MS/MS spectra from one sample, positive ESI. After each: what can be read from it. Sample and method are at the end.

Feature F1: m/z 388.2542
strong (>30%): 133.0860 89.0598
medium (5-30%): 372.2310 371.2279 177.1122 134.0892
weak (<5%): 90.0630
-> Likely Octaethylene glycol, OCCOCCOCCOCCOCCOCCOCCOCCO (C16H34O9, [M+NH4]+). Likely class: Organooxygen compounds. Confidence 0.90. Retention 3.6 min.
Annotated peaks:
- 371.2279 C16H35O9+ (loss of NH3)
- 177.1122 C8H17O4+ (*CCOCCOCCOCCO)
- 133.0860 C6H13O3+ (*CCOCCOCCO)
- 89.0598 C4H9O2+ (*CCOCCO)
Structure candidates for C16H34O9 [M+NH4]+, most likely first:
- Octaethylene glycol, OCCOCCOCCOCCOCCOCCOCCOCCO 0.90
- other 0.10

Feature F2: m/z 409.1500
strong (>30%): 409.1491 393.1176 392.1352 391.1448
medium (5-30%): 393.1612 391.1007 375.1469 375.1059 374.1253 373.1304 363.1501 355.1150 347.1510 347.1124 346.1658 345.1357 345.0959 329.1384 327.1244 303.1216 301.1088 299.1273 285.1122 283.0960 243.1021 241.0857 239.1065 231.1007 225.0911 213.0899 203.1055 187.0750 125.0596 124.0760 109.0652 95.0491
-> Tentative composition C20H25O9+. Likely class: Prenol lipids. Confidence 0.87. Retention 3.4 min.
Annotated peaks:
- 409.1491 C20H25O9+ (precursor)
- 393.1176 C19H21O9+ (loss of CH4)
- 375.1059 C19H19O8+ (loss of CH6O)
- 373.1304 C20H21O7+ (loss of 2 H2O)
- 347.1510 C19H23O6+ (loss of CH2O3)
- 347.1124 C18H19O7+ (loss of C2H6O2)
- 345.0959 C18H17O7+ (loss of C2H8O2)
- 329.1384 C19H21O5+ (loss of CH4O4)
- 327.1244 C19H19O5+ (loss of CH6O4)
- 303.1216 C17H19O5+
- 301.1088 C17H17O5+
- 299.1273 C18H19O4+
- 285.1122 C17H17O4+
- 283.0960 C17H15O4+
- 243.1021 C15H15O3+
- 241.0857 C15H13O3+
- 239.1065 C16H15O2+
- 231.1007 C14H15O3+
- 225.0911 C15H13O2+
- 213.0899 C14H13O2+
- 203.1055 C13H15O2+
- 187.0750 C12H11O2+
- 125.0596 C7H9O2+
- 109.0652 C7H9O+
- 95.0491 C6H7O+

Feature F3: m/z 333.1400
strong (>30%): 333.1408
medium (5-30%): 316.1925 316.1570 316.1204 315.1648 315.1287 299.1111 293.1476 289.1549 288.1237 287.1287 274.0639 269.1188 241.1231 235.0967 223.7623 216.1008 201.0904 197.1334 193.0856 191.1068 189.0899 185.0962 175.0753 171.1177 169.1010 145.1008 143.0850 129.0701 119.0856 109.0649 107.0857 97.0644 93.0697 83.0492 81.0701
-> Tentative composition C15H22N2NaO5+. This ion alone may not settle the call. Confidence 0.77. Retention 3.5 min.
Annotated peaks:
- 333.1408 C15H22N2NaO5+ (precursor)
- 235.0967 C13H15O4+ (loss of C2H7N2NaO)
- 201.0904 C13H13O2+
- 193.0856 C11H13O3+
- 191.1068 C12H15O2+
- 185.0962 C13H13O+
- 175.0753 C11H11O2+
- 171.1177 C13H15+
- 169.1010 C13H13+
- 145.1008 C11H13+
- 143.0850 C11H11+
- 129.0701 C10H9+
- 119.0856 C9H11+
- 109.0649 C7H9O+
- 107.0857 C8H11+
- 97.0644 C6H9O+
- 93.0697 C7H9+
- 83.0492 C5H7O+
- 81.0701 C6H9+

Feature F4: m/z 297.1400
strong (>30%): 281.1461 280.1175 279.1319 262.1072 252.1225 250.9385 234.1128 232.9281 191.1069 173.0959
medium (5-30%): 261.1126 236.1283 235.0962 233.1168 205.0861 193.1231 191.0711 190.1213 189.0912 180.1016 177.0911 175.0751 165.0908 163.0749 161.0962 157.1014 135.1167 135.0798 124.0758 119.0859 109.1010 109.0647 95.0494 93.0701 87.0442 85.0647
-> Fragments with one fitting formula: 157.1014 C12H13+, 119.0859 C9H11+, 109.1010 C8H13+, 93.0701 C7H9+, 87.0442 C4H7O2+. Retention 3.6 min.

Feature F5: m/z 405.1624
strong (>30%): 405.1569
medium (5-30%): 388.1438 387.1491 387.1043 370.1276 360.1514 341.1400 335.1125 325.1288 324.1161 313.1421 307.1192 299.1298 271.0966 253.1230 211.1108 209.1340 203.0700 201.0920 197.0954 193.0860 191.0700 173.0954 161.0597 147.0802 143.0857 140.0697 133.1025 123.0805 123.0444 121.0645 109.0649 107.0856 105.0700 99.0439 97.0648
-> Losses from the precursor: H2O + NH3 to 370.1276. Fragments with one fitting formula: 143.0857 C11H11+, 123.0444 C7H7O2+, 107.0856 C8H11+, 105.0700 C8H9+. Retention 3.6 min.

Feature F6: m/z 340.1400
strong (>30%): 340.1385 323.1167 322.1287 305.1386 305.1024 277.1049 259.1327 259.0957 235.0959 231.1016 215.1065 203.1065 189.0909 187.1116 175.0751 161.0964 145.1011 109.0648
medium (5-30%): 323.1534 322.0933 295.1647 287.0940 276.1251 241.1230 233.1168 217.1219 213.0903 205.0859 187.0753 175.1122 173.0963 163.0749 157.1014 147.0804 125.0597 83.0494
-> Losses from the precursor: H2O to 322.1287, H2O + NH3 to 305.1024, CH2O2 + H2O to 276.1251. Fragments with one fitting formula: 157.1014 C12H13+, 145.1011 C11H13+. Retention 3.4 min.

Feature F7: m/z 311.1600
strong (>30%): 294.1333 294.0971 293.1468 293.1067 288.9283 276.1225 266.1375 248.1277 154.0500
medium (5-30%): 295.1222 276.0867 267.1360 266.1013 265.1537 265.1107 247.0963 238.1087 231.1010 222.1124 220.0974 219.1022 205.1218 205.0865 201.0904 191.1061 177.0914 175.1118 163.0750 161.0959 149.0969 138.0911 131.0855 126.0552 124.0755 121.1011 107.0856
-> Losses from the precursor: NH3 to 294.1333, H2O + NH3 to 276.1225, C2H7N to 266.1013, C3H9NO2 to 220.0974. Fragments with one fitting formula: 149.0969 C10H13O+, 131.0855 C10H11+, 121.1011 C9H13+, 107.0856 C8H11+. Retention 3.5 min.

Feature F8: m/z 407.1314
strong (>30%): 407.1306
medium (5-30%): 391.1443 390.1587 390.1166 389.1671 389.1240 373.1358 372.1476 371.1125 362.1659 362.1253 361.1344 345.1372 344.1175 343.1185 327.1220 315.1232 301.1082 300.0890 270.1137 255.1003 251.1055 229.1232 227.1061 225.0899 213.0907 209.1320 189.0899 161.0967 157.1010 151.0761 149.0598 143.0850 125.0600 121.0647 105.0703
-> Losses from the precursor: 2 H2O to 371.1125. Fragments with one fitting formula: 157.1010 C12H13+, 143.0850 C11H11+, 125.0600 C7H9O2+, 105.0703 C8H9+. Retention 3.5 min.

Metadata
Source given for the study: environmental samples
Mass spectrometer: Q Exactive
Preparation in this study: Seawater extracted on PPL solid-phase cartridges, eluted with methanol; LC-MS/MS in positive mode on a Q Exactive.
Sample metadata: method: positive mode; extract: PPL solid-phase extraction; material: seawater dissolved organic matter
Dataset: Marine DOM Hawaii K-Bay Survey
Keywords: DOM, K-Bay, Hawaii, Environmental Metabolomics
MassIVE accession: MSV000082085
